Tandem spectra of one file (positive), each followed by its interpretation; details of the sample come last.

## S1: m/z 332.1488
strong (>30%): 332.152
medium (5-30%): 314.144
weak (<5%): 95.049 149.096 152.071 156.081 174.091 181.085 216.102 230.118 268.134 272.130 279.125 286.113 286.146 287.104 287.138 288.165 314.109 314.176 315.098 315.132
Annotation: Losses from the precursor: C2H4O2 to 272.130, CH2O2 + H2O to 268.134. Low-mass fragments fit 156.081 C11H10N+, 152.071 C8H10NO2+, 149.096 C10H13O+, 95.049 C6H7O+. It comes off at 175 s.

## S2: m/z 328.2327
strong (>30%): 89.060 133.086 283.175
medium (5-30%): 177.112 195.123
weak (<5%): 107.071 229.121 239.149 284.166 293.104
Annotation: Tentatively CCOCCOCCOCCOCCOCCOCCO (C14H30O7, [M+NH4]+). Estimated probability 0.62. It comes off at 176 s.
Peak assignments: m/z 283.175 C12H27O7+ loss of C2H7N; m/z 195.123 C8H19O5+ loss of C6H15NO2; m/z 177.112 C8H17O4+ loss of C6H17NO3; m/z 89.060 C4H9O2+
Possible structures for C14H30O7 [M+NH4]+ (probability): 62% CCOCCOCCOCCOCCOCCOCCO; 38% not listed

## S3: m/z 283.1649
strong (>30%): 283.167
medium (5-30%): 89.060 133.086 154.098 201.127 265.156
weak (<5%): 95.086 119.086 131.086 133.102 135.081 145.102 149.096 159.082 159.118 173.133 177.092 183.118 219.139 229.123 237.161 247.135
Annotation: Likely formula C14H22N2O4 ([M+H]+, ion C14H23N2O4+). A better scan would help confirm this. Estimated probability 0.77. It comes off at 180 s.
Peak assignments: m/z 283.167 C14H23N2O4+ (precursor); m/z 265.156 C14H21N2O3+ loss of H2O; m/z 237.161 C13H21N2O2+ loss of CH2O2; m/z 177.092 C11H13O2+ loss of C3H10N2O2; m/z 173.133 C13H17+ loss of CH6N2O4; m/z 159.118 C12H15+ loss of C2H8N2O4; m/z 159.082 C11H11O+ loss of C3H12N2O3; m/z 149.096 C10H13O+ loss of C4H10N2O3; m/z 131.086 C10H11+ loss of C4H12N2O4; m/z 119.086 C9H11+ loss of C5H12N2O4; m/z 95.086 C7H11+ loss of C7H12N2O4

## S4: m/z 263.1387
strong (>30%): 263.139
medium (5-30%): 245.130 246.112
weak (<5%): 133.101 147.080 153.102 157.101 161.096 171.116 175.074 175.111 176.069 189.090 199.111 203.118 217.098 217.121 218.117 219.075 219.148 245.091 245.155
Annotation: Likely formula C14H18N2O3 ([M+H]+, ion C14H19N2O3+). Estimated probability 0.81. It comes off at 182 s.
Peak assignments: m/z 263.139 C14H19N2O3+ (precursor); m/z 246.112 C14H16NO3+ loss of NH3; m/z 218.117 C13H16NO2+ loss of CH3NO; m/z 217.098 C12H13N2O2+ loss of C2H6O; m/z 203.118 C12H15N2O+ loss of C2H4O2; m/z 175.111 C12H15O+ loss of C2H4N2O2; m/z 171.116 C13H15+ loss of CH4N2O3; m/z 161.096 C11H13O+ loss of C3H6N2O2; m/z 157.101 C12H13+ loss of C2H6N2O3; m/z 153.102 C8H13N2O+ loss of C6H6O2; m/z 147.080 C10H11O+ loss of C4H8N2O2

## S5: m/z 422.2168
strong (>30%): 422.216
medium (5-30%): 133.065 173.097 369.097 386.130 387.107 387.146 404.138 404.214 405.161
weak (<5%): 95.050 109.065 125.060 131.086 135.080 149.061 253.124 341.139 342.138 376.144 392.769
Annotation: Low-mass fragments fit 131.086 C10H11+, 125.060 C7H9O2+, 109.065 C7H9O+. It comes off at 183 s.

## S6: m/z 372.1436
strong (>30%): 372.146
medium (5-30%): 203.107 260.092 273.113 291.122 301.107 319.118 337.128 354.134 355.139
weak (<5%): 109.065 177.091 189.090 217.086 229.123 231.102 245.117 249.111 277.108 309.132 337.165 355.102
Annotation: Tentative composition C20H22NO6+. This ion alone may not settle the call. Estimated probability 0.64. It comes off at 184 s.
Peak assignments: m/z 372.146 C20H22NO6+ (precursor); m/z 354.134 C20H20NO5+ loss of H2O; m/z 319.118 C17H19O6+ loss of C3H3N; m/z 301.107 C17H17O5+ loss of C3H5NO; m/z 277.108 C15H17O5+ loss of C5H5NO; m/z 273.113 C16H17O4+ loss of C4H5NO2; m/z 260.092 C14H14NO4+ loss of C6H8O2; m/z 245.117 C15H17O3+ loss of C5H5NO3; m/z 231.102 C14H15O3+ loss of C6H7NO3; m/z 229.123 C15H17O2+ loss of C5H5NO4; m/z 217.086 C13H13O3+ loss of C7H9NO3; m/z 203.107 C13H15O2+ loss of C7H7NO4; m/z 189.090 C12H13O2+ loss of C8H9NO4; m/z 177.091 C11H13O2+ loss of C9H9NO4; m/z 109.065 C7H9O+

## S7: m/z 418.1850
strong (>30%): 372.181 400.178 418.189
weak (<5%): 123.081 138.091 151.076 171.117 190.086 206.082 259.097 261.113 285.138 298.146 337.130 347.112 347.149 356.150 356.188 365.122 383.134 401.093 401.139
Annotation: Likely formula C22H27NO7 ([M+H]+, ion C22H28NO7+). It comes off at 186 s.

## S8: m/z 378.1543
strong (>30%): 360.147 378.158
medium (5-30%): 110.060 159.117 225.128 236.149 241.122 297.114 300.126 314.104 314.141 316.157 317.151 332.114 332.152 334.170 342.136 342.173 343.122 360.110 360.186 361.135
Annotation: Losses from the precursor: C2H6O to 332.114. Low-mass fragments fit 159.117 C12H15+, 110.060 C6H8NO+. It comes off at 193 s.

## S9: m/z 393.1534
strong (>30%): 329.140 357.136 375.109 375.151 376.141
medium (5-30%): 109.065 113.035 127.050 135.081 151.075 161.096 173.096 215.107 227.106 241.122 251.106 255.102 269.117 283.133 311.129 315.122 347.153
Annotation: Low-mass fragments fit 127.050 C5H7N2O2+, 113.035 C4H5N2O2+, 109.065 C7H9O+. It comes off at 193 s.

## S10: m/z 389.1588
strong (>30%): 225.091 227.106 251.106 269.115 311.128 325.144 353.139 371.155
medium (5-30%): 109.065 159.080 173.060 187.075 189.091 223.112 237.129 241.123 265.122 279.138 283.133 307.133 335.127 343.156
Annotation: Losses from the precursor: 2 H2O to 353.139, 3 H2O to 335.127, CH2O2 + H2O to 325.144, C6H10O5 to 227.106. Low-mass fragments fit 109.065 C7H9O+. It comes off at 194 s.

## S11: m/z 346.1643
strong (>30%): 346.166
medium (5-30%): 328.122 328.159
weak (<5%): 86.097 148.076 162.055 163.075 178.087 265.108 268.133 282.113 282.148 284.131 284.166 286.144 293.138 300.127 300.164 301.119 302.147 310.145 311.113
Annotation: Ion formula C19H24NO5+; adduct and structure open. Estimated probability 0.97. It comes off at 194 s.
Peak assignments: m/z 346.166 C19H24NO5+ (precursor); m/z 310.145 C19H20NO3+ loss of 2 H2O; m/z 286.144 C17H20NO3+ loss of C2H4O2; m/z 284.166 C18H22NO2+ loss of CH2O3; m/z 282.148 C18H20NO2+ loss of CH2O2 + H2O; m/z 282.113 C17H16NO3+ loss of C2H8O2; m/z 268.133 C17H18NO2+ loss of C2H6O3; m/z 265.108 C14H17O5+ loss of C5H7N; m/z 178.087 C10H12NO2+ loss of C9H12O3; m/z 163.075 C10H11O2+ loss of C9H13NO3; m/z 162.055 C9H8NO2+ loss of C10H16O3; m/z 148.076 C9H10NO+ loss of C10H14O4; m/z 86.097 C5H12N+
Possible structures for C19H23NO5 [M+H]+ (probability): 10% Semorphone, COCCN1CCC23c4c5ccc(O)c4OC2C(=O)CCC3(O)C1C5; 6% CC(=O)Oc1ccc2c3c1OC1C(O)CCC4(O)C(C2)N(C)CCC314; 4% CCC1C(O)OC=C2C(=O)N3CCc4cc(OC)c(O)cc4C3CC21; 80% not listed

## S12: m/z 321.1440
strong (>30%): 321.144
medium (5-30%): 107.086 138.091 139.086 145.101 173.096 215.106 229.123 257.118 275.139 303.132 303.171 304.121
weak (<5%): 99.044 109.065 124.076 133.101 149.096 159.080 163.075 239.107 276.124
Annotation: Ion formula C16H21N2O5+; adduct and structure open. A better scan would help confirm this. Estimated probability 0.97. It comes off at 194 s.
Peak assignments: m/z 321.144 C16H21N2O5+ (precursor); m/z 276.124 C15H18NO4+ loss of CH3NO; m/z 275.139 C15H19N2O3+ loss of CH2O2; m/z 229.123 C15H17O2+ loss of CH4N2O3; m/z 173.096 C12H13O+ loss of C4H8N2O4; m/z 163.075 C10H11O2+ loss of C6H10N2O3; m/z 159.080 C11H11O+ loss of C5H10N2O4; m/z 149.096 C10H13O+ loss of C6H8N2O4; m/z 139.086 C7H11N2O+ loss of C9H10O4; m/z 138.091 C8H12NO+ loss of C8H9NO4; m/z 124.076 C7H10NO+ loss of C9H11NO4; m/z 109.065 C7H9O+; m/z 107.086 C8H11+; m/z 99.044 C5H7O2+

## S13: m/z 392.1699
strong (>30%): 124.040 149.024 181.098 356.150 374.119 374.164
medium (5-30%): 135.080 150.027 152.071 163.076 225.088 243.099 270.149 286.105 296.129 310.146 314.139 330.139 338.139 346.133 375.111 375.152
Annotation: Losses from the precursor: 2 H2O to 356.150, 3 H2O to 338.139. Low-mass fragments fit 152.071 C8H10NO2+, 124.040 C6H6NO2+. It comes off at 195 s.

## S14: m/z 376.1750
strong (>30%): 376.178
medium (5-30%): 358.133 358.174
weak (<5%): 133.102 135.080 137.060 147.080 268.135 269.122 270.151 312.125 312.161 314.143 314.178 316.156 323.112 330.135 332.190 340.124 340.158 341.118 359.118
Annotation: Tentative composition C20H26NO6+. It comes off at 196 s.

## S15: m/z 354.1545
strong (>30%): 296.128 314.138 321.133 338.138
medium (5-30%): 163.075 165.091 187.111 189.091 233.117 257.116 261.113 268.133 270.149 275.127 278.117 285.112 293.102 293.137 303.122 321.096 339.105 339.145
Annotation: Ion formula C17H24NO7+; adduct and structure open. A better scan would help confirm this. It comes off at 197 s.

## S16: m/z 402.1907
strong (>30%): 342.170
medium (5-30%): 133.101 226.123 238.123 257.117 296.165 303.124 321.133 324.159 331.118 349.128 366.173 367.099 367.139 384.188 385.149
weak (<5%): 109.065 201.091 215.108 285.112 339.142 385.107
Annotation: Losses from the precursor: C2H4O2 to 342.170. Ranked ion formulas (unconfirmed): C22H28NO6+ (64% of fragment height). It comes off at 197 s.

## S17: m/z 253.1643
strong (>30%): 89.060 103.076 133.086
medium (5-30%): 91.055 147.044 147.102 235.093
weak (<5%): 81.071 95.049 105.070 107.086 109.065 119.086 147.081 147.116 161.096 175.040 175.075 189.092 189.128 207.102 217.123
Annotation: Likely 2,5,8,11,14-Pentaoxahexadecan-16-ol, COCCOCCOCCOCCOCCO (C11H24O6, [M+H]+). Estimated probability 0.80. It comes off at 201 s.
Peak assignments: m/z 147.102 C7H15O3+ (*CCOCCOCCOC); m/z 119.086 C9H11+ loss of C2H14O6; m/z 107.086 C8H11+ loss of C3H14O6; m/z 103.076 C5H11O2+ (*CCOCCOC); m/z 91.055 C7H7+ loss of C4H18O6; m/z 89.060 C4H9O2+ loss of C7H16O4
Possible structures for C11H24O6 [M+H]+ (probability): 80% 2,5,8,11,14-Pentaoxahexadecan-16-ol, COCCOCCOCCOCCOCCO; 20% not listed

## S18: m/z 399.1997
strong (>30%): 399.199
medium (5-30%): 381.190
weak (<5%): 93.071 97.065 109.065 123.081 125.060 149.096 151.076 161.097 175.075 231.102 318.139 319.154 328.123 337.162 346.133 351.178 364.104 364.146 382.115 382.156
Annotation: Losses from the precursor: H2O to 381.190. Low-mass fragments fit 151.076 C9H11O2+, 149.096 C10H13O+, 125.060 C7H9O2+, 123.081 C8H11O+, 109.065 C7H9O+, 97.065 C6H9O+, 93.071 C7H9+. Ranked ion formulas (unconfirmed): C19H28N4NaO4+ (52% of fragment height). It comes off at 202 s.

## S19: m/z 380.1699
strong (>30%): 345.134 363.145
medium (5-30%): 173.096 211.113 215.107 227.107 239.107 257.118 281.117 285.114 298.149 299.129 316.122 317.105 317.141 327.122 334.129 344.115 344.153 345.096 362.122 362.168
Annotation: Losses from the precursor: NH3 to 363.145, H2O + NH3 to 345.134, C2H6O to 334.129. Ranked ion formulas (unconfirmed): C19H26NO7+ (49% of fragment height). The first would be C19H22O7 as [M+NH4]+. If C19H26NO7+: main product ions: 363.145 C19H23O7+, 345.134 C19H21O6+, 334.129 C17H20NO6+, 299.129 C18H19O4+, 281.117 C18H17O3+, 257.118 C16H17O3+, 239.107 C16H15O2+, 227.107 C15H15O2+, 215.107 C14H15O2+, 211.113 C15H15O+, 173.096 C12H13O+. It comes off at 204 s.

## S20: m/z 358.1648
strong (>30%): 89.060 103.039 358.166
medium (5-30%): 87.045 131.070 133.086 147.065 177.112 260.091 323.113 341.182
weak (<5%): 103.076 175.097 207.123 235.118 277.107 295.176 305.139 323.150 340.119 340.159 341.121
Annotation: Ranked ion formulas (unconfirmed): C20H24NO5+ (75% of fragment height). If C20H24NO5+: peaks explained: 305.139 C17H21O5+, 277.107 C15H17O5+, 260.091 C14H14NO4+, 175.097 C8H15O4+, 147.065 C6H11O4+, 131.070 C6H11O3+, 103.076 C5H11O2+, 103.039 C4H7O3+, 87.045 C4H7O2+. It comes off at 205 s.

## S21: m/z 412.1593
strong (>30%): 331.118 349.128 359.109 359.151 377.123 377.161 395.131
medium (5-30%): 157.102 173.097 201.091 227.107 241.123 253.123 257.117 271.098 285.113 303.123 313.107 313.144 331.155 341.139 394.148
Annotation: Likely formula C19H22O9 ([M+NH4]+, ion C19H26NO9+). Estimated probability 0.89. It comes off at 205 s.
Peak assignments: m/z 377.123 C19H21O8+ loss of H2O + NH3; m/z 349.128 C18H21O7+ loss of CH5NO2; m/z 331.118 C18H19O6+ loss of CH7NO3; m/z 313.107 C18H17O5+ loss of CH9NO4; m/z 303.123 C17H19O5+ loss of C2H7NO4; m/z 285.113 C17H17O4+ loss of C2H9NO5; m/z 271.098 C16H15O4+ loss of C3H11NO5; m/z 257.117 C16H17O3+ loss of C3H9NO6; m/z 253.123 C17H17O2+ loss of C2H9NO7; m/z 241.123 C16H17O2+ loss of C3H9NO7; m/z 227.107 C15H15O2+ loss of C4H11NO7; m/z 201.091 C13H13O2+; m/z 173.097 C12H13O+; m/z 157.102 C12H13+

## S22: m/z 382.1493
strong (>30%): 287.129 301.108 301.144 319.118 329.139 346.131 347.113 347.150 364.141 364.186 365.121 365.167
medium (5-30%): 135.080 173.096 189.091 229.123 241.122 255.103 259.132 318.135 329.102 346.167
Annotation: Losses from the precursor: H2O to 364.141, H2O + NH3 to 347.113, CH2O2 + H2O to 318.135. It comes off at 205 s.

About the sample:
Source given for the study: environmental samples
Mass spectrometer: Q Exactive
Preparation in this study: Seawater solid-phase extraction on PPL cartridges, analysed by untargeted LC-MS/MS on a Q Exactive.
Material: coastal sea water DOM
Extract: PPL solid-phase extraction
Study: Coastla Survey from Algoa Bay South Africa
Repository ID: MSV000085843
